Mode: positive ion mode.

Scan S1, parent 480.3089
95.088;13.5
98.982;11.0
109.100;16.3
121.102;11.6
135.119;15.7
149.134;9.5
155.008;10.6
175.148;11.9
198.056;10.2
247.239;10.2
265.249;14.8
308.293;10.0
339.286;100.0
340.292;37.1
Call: Ion formula C23H47NO7P+; adduct and structure open. Retention 404 s.

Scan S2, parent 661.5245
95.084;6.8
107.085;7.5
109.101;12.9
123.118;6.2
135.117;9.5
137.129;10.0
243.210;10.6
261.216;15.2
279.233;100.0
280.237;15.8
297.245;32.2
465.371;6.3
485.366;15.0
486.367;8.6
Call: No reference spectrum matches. No confident formula. By mass alone: 135.117 C10H15+, 109.101 C8H13+, 107.085 C8H11+. Retention 407 s.

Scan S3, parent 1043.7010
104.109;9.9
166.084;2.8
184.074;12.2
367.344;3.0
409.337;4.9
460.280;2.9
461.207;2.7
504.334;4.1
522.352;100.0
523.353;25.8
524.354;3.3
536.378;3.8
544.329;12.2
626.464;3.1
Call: Ion formula C52H105N2O14P2+; adduct and structure open. Some main peaks are unassigned, so the spectrum may be mixed. Retention 411 s.

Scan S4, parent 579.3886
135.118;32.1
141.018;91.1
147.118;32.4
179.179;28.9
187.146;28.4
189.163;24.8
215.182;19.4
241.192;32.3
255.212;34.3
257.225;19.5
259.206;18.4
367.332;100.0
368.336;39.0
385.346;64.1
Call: Ion formula C33H55O8+; adduct and structure open. Retention 414 s.

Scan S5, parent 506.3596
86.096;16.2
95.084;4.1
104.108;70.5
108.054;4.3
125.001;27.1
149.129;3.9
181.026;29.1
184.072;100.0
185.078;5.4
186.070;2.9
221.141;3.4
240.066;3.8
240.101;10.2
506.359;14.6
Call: Ion formula C26H53NO6P+; adduct and structure open. Retention 422 s.

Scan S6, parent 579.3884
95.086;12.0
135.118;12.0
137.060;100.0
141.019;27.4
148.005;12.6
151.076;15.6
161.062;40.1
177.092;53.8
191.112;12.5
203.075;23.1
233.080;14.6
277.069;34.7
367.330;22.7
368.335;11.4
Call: Ion formula C33H55O8+; adduct and structure open. This scan alone may not settle the call. Retention 426 s.

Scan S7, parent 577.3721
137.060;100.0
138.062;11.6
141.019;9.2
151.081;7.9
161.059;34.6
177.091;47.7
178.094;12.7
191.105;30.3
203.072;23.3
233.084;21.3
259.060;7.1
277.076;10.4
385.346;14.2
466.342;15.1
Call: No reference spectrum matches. No confident formula. By mass alone: 141.019 C6H5O4+, 137.060 C8H9O2+. Retention 427 s.

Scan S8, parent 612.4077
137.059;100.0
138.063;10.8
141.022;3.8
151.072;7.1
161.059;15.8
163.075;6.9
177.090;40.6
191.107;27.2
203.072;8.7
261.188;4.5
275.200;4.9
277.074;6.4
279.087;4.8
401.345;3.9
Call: Likely formula C33H54O9 ([M+NH4]+, ion C33H58NO9+). Class: Prenol lipids. Estimated probability 0.89. Retention 427 s.
Peaks: 137.059 C8H9O2+; 161.059 C10H9O2+; 163.075 C10H11O2+; 177.090 C11H13O2+; 191.107 C12H15O2+; 275.200 C18H27O2+; 279.087 C14H15O6+

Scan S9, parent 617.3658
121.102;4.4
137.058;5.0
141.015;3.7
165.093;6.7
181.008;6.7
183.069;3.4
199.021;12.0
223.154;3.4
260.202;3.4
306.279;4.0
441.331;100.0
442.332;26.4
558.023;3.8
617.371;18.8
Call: Ion formula probably C33H54NaO9+. This scan alone may not settle the call. Retention 428 s.

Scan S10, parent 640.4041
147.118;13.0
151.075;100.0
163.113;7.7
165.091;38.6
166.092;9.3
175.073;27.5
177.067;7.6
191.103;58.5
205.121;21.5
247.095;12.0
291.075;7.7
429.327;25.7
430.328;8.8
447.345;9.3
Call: Ion formula probably C34H58NO10+. This scan alone may not settle the call. Estimated probability 0.79. Retention 431 s.
Peaks: 147.118 C11H15+; 151.075 C9H11O2+; 163.113 C11H15O+; 165.091 C10H13O2+; 205.121 C13H17O2+; 447.345 C28H47O4+ loss of C6H11NO6

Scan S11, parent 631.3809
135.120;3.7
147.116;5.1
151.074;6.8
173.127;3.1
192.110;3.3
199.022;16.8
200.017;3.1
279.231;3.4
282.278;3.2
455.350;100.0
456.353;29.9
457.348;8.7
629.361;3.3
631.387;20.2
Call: Likely formula C34H56O9 ([M+Na]+, ion C34H56NaO9+). Estimated probability 0.80. Retention 441 s.
Peaks: 147.116 C11H15+; 151.074 C7H12NaO2+; 199.022 C6H8NaO6+; 455.350 C28H48NaO3+ loss of C6H8O6; 631.387 C34H56NaO9+ precursor

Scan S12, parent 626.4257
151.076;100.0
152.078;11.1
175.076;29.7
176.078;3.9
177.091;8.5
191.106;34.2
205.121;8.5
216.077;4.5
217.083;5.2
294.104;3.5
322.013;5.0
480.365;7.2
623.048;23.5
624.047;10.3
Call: Ion formula probably C34H60NO9+. This scan alone may not settle the call. Estimated probability 0.79. Retention 441 s.
Peaks: 151.076 C9H11O2+; 175.076 C11H11O2+; 177.091 C11H13O2+; 191.106 C12H15O2+

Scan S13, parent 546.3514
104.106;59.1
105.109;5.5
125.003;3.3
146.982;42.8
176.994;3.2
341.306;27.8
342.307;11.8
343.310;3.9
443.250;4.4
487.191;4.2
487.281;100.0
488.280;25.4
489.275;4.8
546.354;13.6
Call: Tentatively the lipid LPC 18:0 (C26H54NO7P, [M+Na]+). This scan alone may not settle the call. Estimated probability 0.55. Retention 442 s.
Peaks: 146.982 C2H5NaO4P+; 341.306 C21H41O3+; 487.281 C23H45NaO7P+ loss of C3H9N

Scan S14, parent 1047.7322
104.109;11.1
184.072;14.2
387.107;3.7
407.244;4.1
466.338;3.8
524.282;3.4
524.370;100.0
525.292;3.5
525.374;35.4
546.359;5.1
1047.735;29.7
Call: Ion formula C52H109N2O14P2+; adduct and structure open. Some main peaks are unassigned, so the spectrum may be mixed. Retention 443 s.

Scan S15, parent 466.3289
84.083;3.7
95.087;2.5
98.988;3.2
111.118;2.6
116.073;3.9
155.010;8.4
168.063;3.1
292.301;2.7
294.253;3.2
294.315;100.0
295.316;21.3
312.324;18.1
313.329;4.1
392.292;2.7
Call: Tentatively the lipid LPE O-18:1 (C23H48NO6P, [M+H]+). This scan alone may not settle the call. Estimated probability 0.67. Retention 447 s.
Peaks: 155.010 C3H8O5P+; 294.315 C20H40N+ loss of C3H9O6P

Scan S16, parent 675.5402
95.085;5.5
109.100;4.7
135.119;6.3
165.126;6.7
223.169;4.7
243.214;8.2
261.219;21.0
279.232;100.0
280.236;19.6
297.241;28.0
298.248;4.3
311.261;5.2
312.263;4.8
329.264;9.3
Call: Tentatively the lipid PE-Cer 35:1;O2 (C37H75N2O6P, [M+H]+). This scan alone may not settle the call. Estimated probability 0.69. Retention 450 s.
Peaks: 95.085 C7H11+; 109.100 C8H13+; 223.169 C14H23O2+; 279.232 C18H31O2+

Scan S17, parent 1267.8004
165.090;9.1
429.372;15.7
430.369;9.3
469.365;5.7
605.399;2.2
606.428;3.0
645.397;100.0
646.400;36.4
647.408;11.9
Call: Ion formula probably C70H116NaO18+. Some main peaks are unassigned, so the spectrum may be mixed. Retention 450 s.

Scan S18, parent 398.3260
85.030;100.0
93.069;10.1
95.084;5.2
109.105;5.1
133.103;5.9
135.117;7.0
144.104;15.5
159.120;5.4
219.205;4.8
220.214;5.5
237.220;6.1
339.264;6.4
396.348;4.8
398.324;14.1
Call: Ion formula C23H44NO4+; adduct and structure open. This scan alone may not settle the call. Retention 463 s.

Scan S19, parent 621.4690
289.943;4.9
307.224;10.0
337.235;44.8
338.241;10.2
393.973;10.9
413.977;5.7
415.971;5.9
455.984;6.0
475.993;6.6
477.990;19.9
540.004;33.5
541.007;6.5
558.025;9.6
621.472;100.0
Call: Ion formula probably C35H66NaO7+. This scan alone may not settle the call. Retention 503 s.

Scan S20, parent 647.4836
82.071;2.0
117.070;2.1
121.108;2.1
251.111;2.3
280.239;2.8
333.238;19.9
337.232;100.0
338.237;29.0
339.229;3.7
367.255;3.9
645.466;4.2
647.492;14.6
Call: Ion formula probably C37H68NaO7+. This ion alone may not settle the call. Retention 524 s.

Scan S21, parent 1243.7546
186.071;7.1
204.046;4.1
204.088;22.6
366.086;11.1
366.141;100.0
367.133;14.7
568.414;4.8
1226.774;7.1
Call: Ion formula probably C60H111N2O24+. This scan alone may not settle the call. Estimated probability 0.65. Retention 554 s.
Ranked candidates for C60H110N2O24 [M+H]+: GA1 t18:0/16:1, CCCCCCCCCC=CCCCCC(=O)NC(COC1OC(CO)C(OC2OC(CO)C(OC3OC(CO)C(O)C(OC4OC(CO)C(O)C(O)C4O)C3NC(C)=O)C(O)C2O)C(O)C1O)C(O)C(O)CCCCCCCCCCCCCC, p=0.11; Gb4Cer t18:0/16:1, CCCCCCC=CCCCCCCCC(=O)NC(COC1OC(CO)C(OC2OC(CO)C(OC3OC(CO)C(O)C(OC4OC(CO)C(O)C(O)C4NC(C)=O)C3O)C(O)C2O)C(O)C1O)C(O)C(O)CCCCCCCCCCCCCC, p=0.07; iGb4Cer t18:0/16:1, CCCCCCC=CCCCCCCCC(=O)NC(COC1OC(CO)C(OC2OC(CO)C(O)C(OC3OC(CO)C(O)C(OC4OC(CO)C(O)C(O)C4NC(C)=O)C3O)C2O)C(O)C1O)C(O)C(O)CCCCCCCCCCCCCC, p=0.03; not listed, p=0.79
Peaks: 366.086 C19H14N2O6+•; 366.141 C14H24NO10+

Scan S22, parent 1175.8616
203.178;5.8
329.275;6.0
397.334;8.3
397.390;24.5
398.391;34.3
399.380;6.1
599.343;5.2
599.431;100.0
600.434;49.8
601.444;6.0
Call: Ion formula probably C70H120NaO12+. Some main peaks are unassigned, so the spectrum may be mixed. Retention 572 s.

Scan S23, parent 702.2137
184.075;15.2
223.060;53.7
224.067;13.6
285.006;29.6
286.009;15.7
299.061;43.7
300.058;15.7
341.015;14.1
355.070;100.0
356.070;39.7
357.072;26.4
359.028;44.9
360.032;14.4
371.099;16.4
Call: Reads as siloxane background ion. Estimated probability 0.95. Retention 583 s.

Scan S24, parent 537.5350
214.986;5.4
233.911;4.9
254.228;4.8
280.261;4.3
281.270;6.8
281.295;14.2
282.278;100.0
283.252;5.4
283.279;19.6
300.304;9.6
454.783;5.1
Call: Likely formula C34H68N2O2 ([M+H]+, ion C34H69N2O2+). This scan alone may not settle the call. Estimated probability 0.93. Retention 606 s.
Ranked candidates for C34H68N2O2 [M+H]+: N-[2-(hexadecanoylamino)ethyl]hexadecanamide, CCCCCCCCCCCCCCCC(=O)NCCNC(=O)CCCCCCCCCCCCCCC, p=0.45; not listed, p=0.55
Peaks: 281.295 C18H37N2+; 282.278 C18H36NO+

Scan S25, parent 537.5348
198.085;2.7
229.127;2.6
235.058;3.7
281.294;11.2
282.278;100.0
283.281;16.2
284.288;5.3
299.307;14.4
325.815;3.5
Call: Ion formula C34H69N2O2+; adduct and structure open. This scan alone may not settle the call. Retention 607 s.

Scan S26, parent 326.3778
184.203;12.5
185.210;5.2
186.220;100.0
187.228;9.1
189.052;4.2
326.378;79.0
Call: Ion formula C22H48N+; adduct and structure open. This scan alone may not settle the call. Retention 769 s.

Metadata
Organism: Mus musculus
Acquired on: maXis
Study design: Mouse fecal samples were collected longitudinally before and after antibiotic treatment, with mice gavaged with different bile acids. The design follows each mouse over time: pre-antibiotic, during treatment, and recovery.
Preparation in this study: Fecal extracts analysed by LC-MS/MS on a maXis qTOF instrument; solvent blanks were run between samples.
Run details: treatment: antibiotics (ampicillin, vancomycin, neomycin, metronidazole) and bile acid gavage; material: feces; time: week 2, t=0; method: maXis qTOF, LC-MS/MS
Study: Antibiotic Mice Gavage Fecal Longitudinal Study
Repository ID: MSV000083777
